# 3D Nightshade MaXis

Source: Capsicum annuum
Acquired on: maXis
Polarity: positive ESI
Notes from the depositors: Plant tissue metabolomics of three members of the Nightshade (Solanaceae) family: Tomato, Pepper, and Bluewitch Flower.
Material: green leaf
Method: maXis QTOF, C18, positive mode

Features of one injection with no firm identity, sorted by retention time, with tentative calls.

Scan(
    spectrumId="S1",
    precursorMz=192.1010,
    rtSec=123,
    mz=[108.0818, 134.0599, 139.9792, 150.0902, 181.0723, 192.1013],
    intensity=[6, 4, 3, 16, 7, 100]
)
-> Tentative composition C11H14NO2+.
Peak assignments: 108.0818 C7H10N+ | 134.0599 C8H8NO+ | 150.0902 C9H12NO+ | 192.1013 precursor

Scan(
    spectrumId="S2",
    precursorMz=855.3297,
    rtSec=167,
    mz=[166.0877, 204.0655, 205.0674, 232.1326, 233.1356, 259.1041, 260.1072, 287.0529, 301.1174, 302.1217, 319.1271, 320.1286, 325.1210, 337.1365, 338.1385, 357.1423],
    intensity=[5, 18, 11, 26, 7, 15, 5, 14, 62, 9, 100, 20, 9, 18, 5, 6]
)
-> Tentative composition C41H51N4O16+.
Peak assignments: 204.0655 C11H10NO3+ | 232.1326 C14H18NO2+ | 301.1174 C16H17N2O4+ | 325.1210 C23H17O2+

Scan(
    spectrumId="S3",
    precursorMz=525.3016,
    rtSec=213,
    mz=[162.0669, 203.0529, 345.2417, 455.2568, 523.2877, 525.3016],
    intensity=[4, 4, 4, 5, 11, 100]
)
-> Ion formula C26H46NaO9+; adduct and structure open. A better scan would help confirm this.

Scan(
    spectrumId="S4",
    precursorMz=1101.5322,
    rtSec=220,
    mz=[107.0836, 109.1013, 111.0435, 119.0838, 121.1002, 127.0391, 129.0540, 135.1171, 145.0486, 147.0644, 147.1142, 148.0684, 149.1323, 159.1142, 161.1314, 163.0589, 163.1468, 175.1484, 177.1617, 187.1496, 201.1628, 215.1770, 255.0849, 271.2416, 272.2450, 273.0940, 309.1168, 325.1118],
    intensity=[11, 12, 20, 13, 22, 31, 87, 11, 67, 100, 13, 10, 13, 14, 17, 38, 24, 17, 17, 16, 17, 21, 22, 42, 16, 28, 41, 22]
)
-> [M+H]+ of C50H84O26; a weak lead is C=CC(C)(CCC=C(C)CCC=C(C)CCC=C(C)COC1OC(COC2OC(C)C(O)C(O)C2O)C(O)C(O)C1OC1OC(CO)C(O)C(O)C1O)OC1OC(CO)C(OC2OC(CO)C(O)C(O)C2O)C(O)C1O or something close to it. Likely class: Prenol lipids.
Possible structures for C50H84O26 [M+H]+ (probability): C=CC(C)(CCC=C(C)CCC=C(C)CCC=C(C)COC1OC(COC2OC(C)C(O)C(O)C2O)C(O)C(O)C1OC1OC(CO)C(O)C(O)C1O)OC1OC(CO)C(O)C(O)C1OC1OC(CO)C(O)C(O)C1O: 20% | Capsianoside III, C=CC(C)(CCC=C(C)CCC=C(C)CCC=C(C)COC1OC(CO)C(O)C(O)C1OC1OC(COC2OC(C)C(O)C(O)C2O)C(O)C(O)C1O)OC1OC(CO)C(O)C(O)C1OC1OC(CO)C(O)C(O)C1O: 17% | C=CC(C)(CCC=C(C)CCC=C(C)CCC=C(C)COC1OC(COC2OC(C)C(O)C(O)C2O)C(O)C(O)C1OC1OC(CO)C(O)C(O)C1O)OC1OC(CO)C(OC2OC(CO)C(O)C(O)C2O)C(O)C1O: 5% | C=CC(C)(CCC=C(C)CCC=C(C)C(O)CC=C(C)COC1OC(COC2OC(C)C(O)C(O)C2O)C(OC2OC(C)C(O)C(O)C2O)C(O)C1O)OC1OC(CO)C(O)C(O)C1OC1OC(CO)C(O)C(O)C1O: 4% | other: 54%
Peak assignments: 109.1013 C8H13+ | 111.0435 C6H7O2+ | 121.1002 C9H13+ | 127.0391 C6H7O3+ | 129.0540 C6H9O3+ | 135.1171 C10H15+ | 145.0486 C6H9O4+ | 147.0644 C6H11O4+ | 149.1323 C11H17+ | 161.1314 C12H17+ | 163.0589 C6H11O5+ | 163.1468 C12H19+ | 175.1484 C13H19+ | 201.1628 C15H21+ | 255.0849 C12H15O6+ | 271.2416 C20H31+ | 309.1168 C12H21O9+ | 325.1118 C12H21O10+

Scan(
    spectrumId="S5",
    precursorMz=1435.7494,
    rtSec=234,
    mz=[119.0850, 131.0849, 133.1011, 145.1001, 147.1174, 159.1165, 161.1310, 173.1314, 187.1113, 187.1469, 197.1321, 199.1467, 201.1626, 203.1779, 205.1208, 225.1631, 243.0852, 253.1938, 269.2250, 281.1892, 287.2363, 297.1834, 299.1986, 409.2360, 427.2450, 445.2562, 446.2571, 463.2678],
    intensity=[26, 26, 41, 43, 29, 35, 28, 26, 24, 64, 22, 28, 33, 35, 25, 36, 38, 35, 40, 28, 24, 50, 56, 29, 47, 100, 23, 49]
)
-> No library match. No confident formula. Fragments with one fitting formula: 159.1165 C12H15+, 147.1174 C11H15+, 133.1011 C10H13+.

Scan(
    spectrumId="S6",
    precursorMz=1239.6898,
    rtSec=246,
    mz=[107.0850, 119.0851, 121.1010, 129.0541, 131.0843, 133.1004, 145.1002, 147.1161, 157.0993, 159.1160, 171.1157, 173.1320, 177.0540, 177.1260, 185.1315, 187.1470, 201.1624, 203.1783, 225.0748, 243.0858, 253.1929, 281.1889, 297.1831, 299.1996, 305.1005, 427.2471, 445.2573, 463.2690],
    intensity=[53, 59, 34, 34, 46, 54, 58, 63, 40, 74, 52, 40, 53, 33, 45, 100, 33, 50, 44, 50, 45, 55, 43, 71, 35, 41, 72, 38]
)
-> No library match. No confident formula. Fragments with one fitting formula: 121.1010 C9H13+, 119.0851 C9H11+.

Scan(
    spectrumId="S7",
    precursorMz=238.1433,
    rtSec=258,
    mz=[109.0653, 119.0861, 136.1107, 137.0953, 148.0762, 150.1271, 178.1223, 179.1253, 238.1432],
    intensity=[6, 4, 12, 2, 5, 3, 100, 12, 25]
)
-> C13H20NO3+; most likely C13H19NO3 as [M+H]+. No structure assigned.
Peak assignments: 109.0653 C7H9O+ | 136.1107 C9H14N+ | 148.0762 C9H10NO+ | 178.1223 C11H16NO+ | 238.1432 precursor

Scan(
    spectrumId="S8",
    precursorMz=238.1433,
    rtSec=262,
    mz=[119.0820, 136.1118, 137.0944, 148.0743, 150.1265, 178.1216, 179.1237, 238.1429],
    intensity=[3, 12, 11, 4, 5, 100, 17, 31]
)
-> C13H20NO3+; most likely C13H19NO3 as [M+H]+. No structure assigned.
Peak assignments: 136.1118 C9H14N+ | 148.0743 C9H10NO+ | 150.1265 C10H16N+ | 178.1216 C11H16NO+ | 238.1429 precursor
